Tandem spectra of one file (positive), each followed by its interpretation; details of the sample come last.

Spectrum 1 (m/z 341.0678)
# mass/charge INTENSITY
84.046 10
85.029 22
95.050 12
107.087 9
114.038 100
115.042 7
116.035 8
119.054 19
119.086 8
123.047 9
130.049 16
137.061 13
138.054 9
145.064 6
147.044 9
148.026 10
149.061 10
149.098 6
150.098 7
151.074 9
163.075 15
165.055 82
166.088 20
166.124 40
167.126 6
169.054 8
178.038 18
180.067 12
Likely Thujan-3-ol, CC(=O)NC(CSC(S)=NCCCC[S+](C)[O-])C(=O)O (C11H20N2O4S3, [M+H]+). Estimated probability 0.73. RT = 155 s.
Peak formulas, by exact mass: 84.046 C4H6NO+; 85.029 C4H5O2+; 95.050 C6H7O+; 107.087 C8H11+; 114.038 C5H8NS+; 116.035 C4H6NO3+ (piece *C(NC(C)=O)C(=O)O); 119.054 C5H11OS+ (piece *CCCC[S+](C)[O-]); 119.086 C9H11+; 137.061 C8H9O2+; 147.044 C9H7O2+ loss of C2H14N2O2S3; 148.026 C5H10NS2+ loss of C6H11NO4S; 149.061 C9H9O2+ loss of C2H12N2O2S3; 149.098 C10H13O+ loss of CH8N2O3S3; 165.055 C9H9O3+ loss of C2H12N2OS3; 166.088 C9H12NO2+ loss of C2H9NO2S3; 166.124 C10H16NO+ loss of CH5NO3S3; 169.054 C5H13O4S+ loss of C6H8N2S2; 180.067 C9H10NO3+ loss of C2H11NOS3
Candidates for C11H20N2O4S3 [M+H]+, with the chance of each: Thujan-3-ol, CC(=O)NC(CSC(S)=NCCCC[S+](C)[O-])C(=O)O 0.73; none of these 0.27

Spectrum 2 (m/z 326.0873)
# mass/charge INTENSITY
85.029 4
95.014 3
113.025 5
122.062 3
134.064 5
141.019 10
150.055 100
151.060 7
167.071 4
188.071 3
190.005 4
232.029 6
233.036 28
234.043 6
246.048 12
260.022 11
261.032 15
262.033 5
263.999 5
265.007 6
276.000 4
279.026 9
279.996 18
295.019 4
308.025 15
C14H16NO8+; most likely C14H15NO8 as [M+H]+. No structure assigned. Estimated probability 0.88. RT = 97 s.
Peak formulas, by exact mass: 85.029 C4H5O2+; 113.025 C5H5O3+; 141.019 C6H5O4+ loss of C8H11NO4; 150.055 C8H8NO2+ loss of C6H8O6; 234.043 C11H8NO5+ loss of C3H8O3

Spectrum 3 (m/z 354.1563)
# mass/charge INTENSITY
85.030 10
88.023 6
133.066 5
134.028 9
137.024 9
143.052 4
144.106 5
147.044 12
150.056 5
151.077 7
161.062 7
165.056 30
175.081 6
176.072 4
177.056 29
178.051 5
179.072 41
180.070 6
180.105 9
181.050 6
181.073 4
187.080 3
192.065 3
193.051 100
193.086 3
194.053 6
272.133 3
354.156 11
Tentative composition C17H24NO7+. Estimated probability 0.61. RT = 153 s.
Peak formulas, by exact mass: 85.030 C4H5O2+; 133.066 C9H9O+; 137.024 C7H5O3+; 147.044 C9H7O2+; 150.056 C8H8NO2+; 151.077 C9H11O2+; 165.056 C9H9O3+ loss of C8H15NO4; 176.072 C10H10NO2+ loss of C7H14O5; 177.056 C10H9O3+ loss of C7H15NO4; 178.051 C9H8NO3+ loss of C8H16O4; 179.072 C10H11O3+ loss of C7H13NO4; 181.050 C9H9O4+ loss of C8H15NO3; 193.051 C10H9O4+ loss of C7H15NO3; 354.156 C17H24NO7+ (precursor)

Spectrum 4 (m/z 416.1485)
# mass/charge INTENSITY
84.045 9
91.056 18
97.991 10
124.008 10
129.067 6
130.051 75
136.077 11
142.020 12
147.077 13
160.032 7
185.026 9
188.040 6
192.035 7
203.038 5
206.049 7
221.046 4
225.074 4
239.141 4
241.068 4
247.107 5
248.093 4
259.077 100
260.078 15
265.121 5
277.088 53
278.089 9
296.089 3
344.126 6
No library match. No formula scored well. Low-mass fragments fit 147.077 C5H11N2O3+, 136.077 C8H10NO+, 130.051 C5H8NO3+, 91.056 C7H7+, 84.045 C4H6NO+. Often a marker: 91.056 (benzyl or tropylium); isomers are possible. RT = 125 s

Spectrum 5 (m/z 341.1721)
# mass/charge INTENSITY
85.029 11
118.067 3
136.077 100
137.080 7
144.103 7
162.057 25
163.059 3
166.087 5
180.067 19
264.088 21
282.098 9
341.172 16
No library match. Candidate ion formulas, none certain: C16H25N2O6+ 0.38. Low-mass fragments fit 85.029 C4H5O2+. RT = 163 s

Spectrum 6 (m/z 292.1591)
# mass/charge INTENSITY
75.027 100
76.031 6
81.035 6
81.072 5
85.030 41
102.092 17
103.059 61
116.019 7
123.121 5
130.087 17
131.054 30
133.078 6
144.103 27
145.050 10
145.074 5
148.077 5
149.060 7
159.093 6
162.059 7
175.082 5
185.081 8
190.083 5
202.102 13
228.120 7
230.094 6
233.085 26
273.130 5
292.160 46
Tentative composition C13H26NO4S+. Estimated probability 0.76. RT = 167 s.
Peak formulas, by exact mass: 75.027 C3H7S+; 85.030 C4H5O2+; 102.092 C5H12NO+ loss of C8H14O3S; 103.059 C5H11S+ loss of C8H15NO4; 130.087 C6H12NO2+ loss of C7H14O2S; 131.054 C6H11OS+ loss of C7H15NO3; 144.103 C7H14NO2+ loss of C6H12O2S; 145.050 C6H9O4+ loss of C7H17NS; 148.077 C9H10NO+ loss of C4H16O3S; 162.059 C6H12NO2S+ loss of C7H14O2; 233.085 C10H17O4S+ loss of C3H9N; 292.160 C13H26NO4S+ (precursor)

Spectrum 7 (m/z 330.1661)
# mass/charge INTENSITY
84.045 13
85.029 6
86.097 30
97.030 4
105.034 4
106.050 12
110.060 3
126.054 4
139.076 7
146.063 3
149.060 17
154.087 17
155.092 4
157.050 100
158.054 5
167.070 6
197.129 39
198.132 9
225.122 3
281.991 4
Tentative composition C14H24N3O6+. A better scan would help confirm this. Estimated probability 0.86. RT = 96 s.
Peak formulas, by exact mass: 84.045 C4H6NO+; 85.029 C4H5O2+; 86.097 C5H12N+; 106.050 C3H8NO3+; 139.076 C8H11O2+ loss of C6H13N3O4; 149.060 C9H9O2+ loss of C5H15N3O4; 154.087 C8H12NO2+ loss of C6H12N2O4; 157.050 C7H9O4+ loss of C7H15N3O2; 197.129 C10H17N2O2+ loss of C4H7NO4

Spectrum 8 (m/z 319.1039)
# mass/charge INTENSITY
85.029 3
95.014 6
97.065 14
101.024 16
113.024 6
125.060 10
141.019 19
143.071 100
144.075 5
C13H19O9+; most likely C13H18O9 as [M+H]+. No structure assigned. Estimated probability 0.89. RT = 111 s.
Peak formulas, by exact mass: 95.014 C5H3O2+; 97.065 C6H9O+; 101.024 C4H5O3+; 113.024 C5H5O3+; 125.060 C7H9O2+ loss of C6H10O7; 141.019 C6H5O4+ loss of C7H14O5; 143.071 C7H11O3+ loss of C6H8O6
Candidates for C13H18O9 [M+H]+, with the chance of each: CCC1OC(C)=C(OC2OC(C(=O)O)C(O)C(O)C2O)C1=O (in silico) 0.11; CC1=C(OC2OC(C(=O)O)C(O)C(O)C2O)C(=O)CC(C)O1 (in silico) 0.04; none of these 0.85

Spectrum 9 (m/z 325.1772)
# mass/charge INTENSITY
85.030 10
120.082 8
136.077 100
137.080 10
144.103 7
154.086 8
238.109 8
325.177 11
Tentative composition C16H25N2O5+. The call may need more than this one scan. Estimated probability 0.69. RT = 158 s.
Peak formulas, by exact mass: 85.030 C4H5O2+; 120.082 C8H10N+; 136.077 C8H10NO+ loss of C8H15NO4; 144.103 C7H14NO2+ loss of C9H11NO3; 154.086 C8H12NO2+ loss of C8H13NO3; 238.109 C12H16NO4+ loss of C4H9NO; 325.177 C16H25N2O5+ (precursor)

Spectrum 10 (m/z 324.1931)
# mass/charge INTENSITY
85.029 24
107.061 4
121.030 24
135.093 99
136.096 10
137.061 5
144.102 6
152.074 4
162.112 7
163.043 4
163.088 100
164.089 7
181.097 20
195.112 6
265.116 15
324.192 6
Tentative composition C16H26N3O4+. Estimated probability 0.51. RT = 116 s.
Peak formulas, by exact mass: 85.029 C4H5O2+; 107.061 C6H7N2+; 121.030 C7H5O2+; 135.093 C8H11N2+ loss of C8H15NO4; 137.061 C8H9O2+ loss of C8H17N3O2; 163.088 C9H11N2O+ loss of C7H15NO3; 181.097 C9H13N2O2+ loss of C7H13NO2; 324.192 C16H26N3O4+ (precursor)

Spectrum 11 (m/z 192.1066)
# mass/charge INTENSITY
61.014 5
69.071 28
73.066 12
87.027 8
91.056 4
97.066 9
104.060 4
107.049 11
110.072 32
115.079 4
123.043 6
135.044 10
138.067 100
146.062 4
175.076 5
Ion formula C8H18NO2S+; adduct and structure open. A better scan would help confirm this. Some main peaks are unassigned, so the spectrum may be mixed. RT = 134 s

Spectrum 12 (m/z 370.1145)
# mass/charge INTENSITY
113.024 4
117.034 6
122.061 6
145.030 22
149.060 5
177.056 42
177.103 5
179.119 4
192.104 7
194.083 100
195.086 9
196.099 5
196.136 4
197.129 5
C16H20NO9+; most likely C16H19NO9 as [M+H]+. No structure assigned. Estimated probability 0.81. RT = 139 s.
Peak formulas, by exact mass: 113.024 C5H5O3+; 117.034 C8H5O+; 122.061 C7H8NO+; 145.030 C9H5O2+; 149.060 C9H9O2+; 177.056 C10H9O3+ loss of C6H11NO6; 192.104 C11H14NO2+ loss of C5H6O7; 194.083 C10H12NO3+ loss of C6H8O6; 196.099 C10H14NO3+ loss of C6H6O6
Candidates for C16H19NO9 [M+H]+, with the chance of each: COc1cc(C=CC(N)=O)ccc1OC1OC(C(=O)O)C(O)C(O)C1O (in silico) 0.14; none of these 0.86

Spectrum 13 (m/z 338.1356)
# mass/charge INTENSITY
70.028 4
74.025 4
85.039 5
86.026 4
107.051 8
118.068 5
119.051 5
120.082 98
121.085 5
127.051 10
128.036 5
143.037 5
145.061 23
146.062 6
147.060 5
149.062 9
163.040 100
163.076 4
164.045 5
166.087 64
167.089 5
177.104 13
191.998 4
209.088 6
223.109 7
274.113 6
[M+H]+ of C15H19N3O6; probably Asp-Gly-Phe, NC(CC(=O)O)C(=O)NCC(=O)NC(Cc1ccccc1)C(=O)O or a near isomer. Estimated probability 0.74. RT = 82 s.
Peak formulas, by exact mass: 74.025 C2H4NO2+; 107.051 C7H7O+; 119.051 C8H7O+; 120.082 C8H10N+; 127.051 C5H7N2O2+; 128.036 C5H6NO3+; 145.061 C5H9N2O3+ loss of C10H11NO3; 163.040 C9H7O3+ loss of C6H13N3O3; 163.076 C10H11O2+ loss of C5H9N3O4; 166.087 C9H12NO2+ loss of C6H8N2O4; 177.104 C10H13N2O+ loss of C5H7NO5; 223.109 C11H15N2O3+ loss of C4H5NO3
Candidates for C15H19N3O6 [M+H]+, with the chance of each: Asp-Gly-Phe, NC(CC(=O)O)C(=O)NCC(=O)NC(Cc1ccccc1)C(=O)O 0.74; none of these 0.26

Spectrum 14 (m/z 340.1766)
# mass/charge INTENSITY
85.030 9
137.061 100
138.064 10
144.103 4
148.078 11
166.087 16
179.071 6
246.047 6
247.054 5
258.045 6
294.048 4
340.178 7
C17H26NO6+; most likely C17H25NO6 as [M+H]+. No structure assigned. Estimated probability 0.83. RT = 159 s.
Peak formulas, by exact mass: 85.030 C4H5O2+; 137.061 C8H9O2+; 148.078 C9H10NO+ loss of C8H16O5; 166.087 C9H12NO2+ loss of C8H14O4; 179.071 C10H11O3+ loss of C7H15NO3; 340.178 C17H26NO6+ (precursor)
Candidates for C17H25NO6 [M+H]+, with the chance of each: COc1cc(CCC(=O)OC(CC(=O)[O-])C[N+](C)(C)C)ccc1O (in silico) 0.14; none of these 0.86

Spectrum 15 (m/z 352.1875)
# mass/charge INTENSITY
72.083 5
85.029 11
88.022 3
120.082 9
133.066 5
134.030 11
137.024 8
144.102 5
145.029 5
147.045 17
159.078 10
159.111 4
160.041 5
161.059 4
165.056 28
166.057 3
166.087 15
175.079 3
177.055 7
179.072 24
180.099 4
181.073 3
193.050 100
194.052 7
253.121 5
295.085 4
C17H26N3O5+; most likely C17H25N3O5 as [M+H]+. No structure assigned. A better scan would help confirm this. Estimated probability 0.84. RT = 152 s.
Peak formulas, by exact mass: 85.029 C4H5O2+; 120.082 C8H10N+; 133.066 C9H9O+; 137.024 C7H5O3+; 144.102 C7H14NO2+; 145.029 C9H5O2+; 147.045 C9H7O2+; 159.078 C6H11N2O3+ loss of C11H15NO2; 160.041 C9H6NO2+ loss of C8H20N2O3; 165.056 C9H9O3+ loss of C8H17N3O2; 166.087 C9H12NO2+ loss of C8H14N2O3; 177.055 C10H9O3+ loss of C7H17N3O2; 179.072 C10H11O3+ loss of C7H15N3O2; 193.050 C10H9O4+ loss of C7H17N3O; 253.121 C12H17N2O4+ loss of C5H9NO
Candidates for C17H25N3O5 [M+H]+, with the chance of each: Val-Ser-Phe, CC(C)C(N)C(=O)NC(CO)C(=O)NC(Cc1ccccc1)C(=O)O 0.45; none of these 0.55

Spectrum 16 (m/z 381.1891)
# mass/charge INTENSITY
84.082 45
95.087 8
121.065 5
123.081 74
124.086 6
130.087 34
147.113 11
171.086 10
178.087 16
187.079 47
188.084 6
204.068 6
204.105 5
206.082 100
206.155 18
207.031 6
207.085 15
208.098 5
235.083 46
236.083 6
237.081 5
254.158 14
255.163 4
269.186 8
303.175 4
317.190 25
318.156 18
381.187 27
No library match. Candidate ion formulas, none certain: C16H33N2O4S2+ 0.22. Low-mass fragments fit 147.113 C6H15N2O2+, 95.087 C7H11+, 84.082 C5H10N+. Often a marker: 84.082 (lysine or pipecolate immonium); isomers are possible. RT = 156 s

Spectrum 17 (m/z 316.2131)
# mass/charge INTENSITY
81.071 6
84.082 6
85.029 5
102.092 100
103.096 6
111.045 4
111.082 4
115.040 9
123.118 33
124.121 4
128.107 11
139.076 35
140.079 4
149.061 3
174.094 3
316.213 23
A weak lead: CAR 9:1;O, C16H29NO5, [M+H]+. A better scan would help confirm this. Estimated probability 0.61. RT = 148 s.
Peak formulas, by exact mass: 81.071 C6H9+; 84.082 C5H10N+; 85.029 C4H5O2+; 102.092 C5H12NO+; 115.040 C5H7O3+; 123.118 C9H15+ loss of C7H15NO5; 128.107 C7H14NO+ loss of C9H16O4; 139.076 C8H11O2+ loss of C8H19NO3; 316.213 C16H30NO5+ (precursor)

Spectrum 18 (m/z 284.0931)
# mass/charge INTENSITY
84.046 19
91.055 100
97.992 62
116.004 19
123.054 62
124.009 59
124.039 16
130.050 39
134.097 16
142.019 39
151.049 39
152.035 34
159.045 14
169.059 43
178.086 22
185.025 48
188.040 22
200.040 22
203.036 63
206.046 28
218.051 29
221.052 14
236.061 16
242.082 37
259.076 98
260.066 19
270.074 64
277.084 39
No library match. No formula scored well. Precursor loses C2H2O to 242.082, C6H6 to 206.046. Low-mass fragments fit 91.055 C7H7+, 84.046 C4H6NO+. Often a marker: 91.055 (benzyl or tropylium), 84.046 (glutamate or glutamine fragment); isomers are possible. RT = 125 s

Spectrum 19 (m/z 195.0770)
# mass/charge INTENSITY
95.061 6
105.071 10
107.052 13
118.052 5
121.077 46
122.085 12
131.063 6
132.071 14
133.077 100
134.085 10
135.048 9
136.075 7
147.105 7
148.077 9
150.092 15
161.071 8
C9H11N2O3+; most likely C9H10N2O3 as [M+H]+. No structure assigned. Estimated probability 0.86. RT = 77 s.
Peak formulas, by exact mass: 95.061 C5H7N2+ loss of C4H4O3; 105.071 C8H9+ loss of CH2N2O3; 121.077 C7H9N2+ loss of C2H2O3; 122.085 C7H10N2+•; 133.077 C8H9N2+ loss of CH2O3; 134.085 C8H10N2+•

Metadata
Organism or sample type: Homo sapiens
Mass spectrometer: maXis
Material: urine
Clinical group: pregnant
Treatment: after probiotic supplement
Method: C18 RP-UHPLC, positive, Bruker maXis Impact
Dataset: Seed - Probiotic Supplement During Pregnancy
